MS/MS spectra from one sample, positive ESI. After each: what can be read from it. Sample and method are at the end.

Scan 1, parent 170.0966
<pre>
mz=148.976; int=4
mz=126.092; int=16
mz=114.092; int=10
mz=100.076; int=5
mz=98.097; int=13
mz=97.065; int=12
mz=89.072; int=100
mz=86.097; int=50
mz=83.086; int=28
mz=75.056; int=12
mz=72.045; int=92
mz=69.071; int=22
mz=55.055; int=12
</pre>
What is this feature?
Ion formula C12H12N+; adduct and structure open. This scan alone may not settle the call. Some main peaks are unassigned, so the spectrum may be mixed. It comes off at 2.4 min.

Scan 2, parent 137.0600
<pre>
mz=110.035; int=11
mz=105.045; int=11
mz=105.041; int=10
mz=105.034; int=70; ann=C7H5O+ loss of CH4O
mz=95.086; int=43
mz=95.050; int=40; ann=C6H7O+ loss of C2H2O
mz=94.041; int=8
mz=93.070; int=44; ann=C7H9+ loss of CO2
mz=91.055; int=100; ann=C7H7+ loss of CH2O2
mz=89.871; int=10
mz=81.071; int=45; ann=C6H9+ loss of C2O2
mz=53.039; int=14; ann=C4H5+ loss of C4H4O2
</pre>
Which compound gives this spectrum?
Tentatively Methyl benzoate, COC(=O)c1ccccc1 (C8H8O2, [M+H]+). Likely class: Benzene and substituted derivatives. It comes off at 2.4 min.
Possible structures for C8H8O2 [M+H]+ (probability): Methyl benzoate, COC(=O)c1ccccc1: 0.64 | none of these: 0.36

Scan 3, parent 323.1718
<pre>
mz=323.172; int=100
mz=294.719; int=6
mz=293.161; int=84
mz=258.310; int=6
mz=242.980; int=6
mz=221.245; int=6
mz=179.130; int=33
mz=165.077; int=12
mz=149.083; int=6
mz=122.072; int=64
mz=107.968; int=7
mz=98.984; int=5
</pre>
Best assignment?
Mass differences fit CH2O to 293.161. Fragments with one fitting formula: 165.077 C7H9N4O+, 122.072 C6H8N3+. Tentative formulas, best first: C15H23N4O4+ (61% of fragment height). It comes off at 2.4 min.

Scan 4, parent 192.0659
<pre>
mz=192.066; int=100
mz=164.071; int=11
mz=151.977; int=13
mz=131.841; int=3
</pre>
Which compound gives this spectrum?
Best ion formula, uncertain: C10H10NO3+. It comes off at 2.5 min.

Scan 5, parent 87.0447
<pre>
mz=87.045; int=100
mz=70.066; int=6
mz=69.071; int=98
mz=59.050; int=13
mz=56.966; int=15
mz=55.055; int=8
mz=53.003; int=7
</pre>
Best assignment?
Mass differences fit CO to 59.050. Fragments with one fitting formula: 59.050 C3H7O+. It comes off at 2.5 min.

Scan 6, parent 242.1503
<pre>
mz=225.124; int=39; ann=C11H17N2O3+ loss of NH3
mz=197.129; int=59; ann=C10H17N2O2+ loss of CH3NO
mz=141.066; int=8; ann=C6H9N2O2+
mz=129.066; int=9; ann=C5H9N2O2+
mz=86.097; int=100; ann=C5H12N+
mz=84.045; int=34; ann=C4H6NO+
</pre>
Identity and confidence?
Tentatively CC(C)CC1NC(=O)C(CCC(N)=O)NC1=O or a related isomer (C11H19N3O3, [M+H]+). Likely class: Carboxylic acids and derivatives. It comes off at 2.7 min.
Possible structures for C11H19N3O3 [M+H]+ (probability): CC(C)CC1NC(=O)C(CCC(N)=O)NC1=O: 0.63 | 3-(5-butan-2-yl-3,6-dioxopiperazin-2-yl)propanamide, CCC(C)C1NC(=O)C(CCC(N)=O)NC1=O (in silico): 0.03 | none of these: 0.34

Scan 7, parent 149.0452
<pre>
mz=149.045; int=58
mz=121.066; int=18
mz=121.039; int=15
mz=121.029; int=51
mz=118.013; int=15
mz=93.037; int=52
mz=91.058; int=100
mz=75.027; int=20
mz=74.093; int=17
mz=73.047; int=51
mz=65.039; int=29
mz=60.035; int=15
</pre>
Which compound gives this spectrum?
No confident match or formula. It comes off at 3.3 min.

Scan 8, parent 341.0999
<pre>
mz=341.100; int=12; ann=C15H13N6O4+ precursor
mz=313.105; int=100; ann=C14H13N6O3+ loss of CO
mz=299.089; int=4; ann=C13H11N6O3+ loss of C2H2O
mz=295.094; int=47; ann=C14H11N6O2+ loss of CH2O2
mz=269.115; int=6; ann=C13H13N6O+ loss of C2O3
mz=267.100; int=5; ann=C13H11N6O+ loss of C2H2O3
mz=194.068; int=5; ann=C7H8N5O2+
mz=176.057; int=68; ann=C7H6N5O+
mz=120.045; int=33; ann=C7H6NO+
mz=108.056; int=11; ann=C5H6N3+
</pre>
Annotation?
Tentatively Nc1nc2ncc(CN(C=O)c3ccc(C(=O)O)cc3)nc2c(=O)[nH]1 (C15H12N6O4, [M+H]+). It comes off at 3.7 min.
Possible structures for C15H12N6O4 [M+H]+ (probability): Nc1nc2ncc(CN(C=O)c3ccc(C(=O)O)cc3)nc2c(=O)[nH]1: 0.56 | Nc1nc2ncc(CNc3ccc(C(=O)C(=O)O)cc3)nc2c(=O)[nH]1: 0.05 | none of these: 0.39

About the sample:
Species: Escherichia coli
Acquired on: Q Exactive HF
Treatment: CutA protein flow injection
Genotype: wild type
Extract: 80% methanol
Project: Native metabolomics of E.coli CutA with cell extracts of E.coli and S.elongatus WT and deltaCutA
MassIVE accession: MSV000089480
